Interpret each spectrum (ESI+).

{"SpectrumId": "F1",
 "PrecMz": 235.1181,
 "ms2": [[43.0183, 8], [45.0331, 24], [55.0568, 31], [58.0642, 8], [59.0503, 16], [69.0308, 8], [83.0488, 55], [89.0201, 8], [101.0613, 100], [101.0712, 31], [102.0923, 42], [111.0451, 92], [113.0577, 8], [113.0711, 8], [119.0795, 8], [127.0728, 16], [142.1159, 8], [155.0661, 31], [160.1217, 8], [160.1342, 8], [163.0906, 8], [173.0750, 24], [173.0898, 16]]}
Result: Composition C10H19O6+; not identified further. A better scan would help confirm this. Much of the strong signal is not assigned to this ion. It comes off at 191 s.

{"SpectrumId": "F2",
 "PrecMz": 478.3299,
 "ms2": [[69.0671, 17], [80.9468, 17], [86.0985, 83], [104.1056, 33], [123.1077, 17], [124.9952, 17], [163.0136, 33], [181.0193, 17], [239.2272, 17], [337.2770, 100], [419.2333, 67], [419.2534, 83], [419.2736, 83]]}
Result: Best ion formula, uncertain: C24H49NO6P+. A better scan would help confirm this. It comes off at 190 s.

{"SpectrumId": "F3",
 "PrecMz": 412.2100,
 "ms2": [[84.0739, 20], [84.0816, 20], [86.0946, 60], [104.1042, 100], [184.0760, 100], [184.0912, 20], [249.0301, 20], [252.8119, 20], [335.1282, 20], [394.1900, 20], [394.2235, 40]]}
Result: Composition C17H35NO8P+; not identified further. A better scan would help confirm this. Much of the strong signal is not assigned to this ion. It comes off at 189 s.

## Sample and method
Source: Homo sapiens
Acquired on: ABI Sciex 6600 TripleTOF
Study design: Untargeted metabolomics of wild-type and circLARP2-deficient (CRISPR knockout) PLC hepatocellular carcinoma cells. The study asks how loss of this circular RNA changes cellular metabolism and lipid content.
Sample metadata: material: Cultured cells; strain: PLC/PRF/5 (PLC) hepatocellular carcinoma cell line; genotype: circLARP2 knockout; chromatography: HILIC; ACQUITY UPLC BEH Amide (100 x 2.1mm,1.7um)
Dataset: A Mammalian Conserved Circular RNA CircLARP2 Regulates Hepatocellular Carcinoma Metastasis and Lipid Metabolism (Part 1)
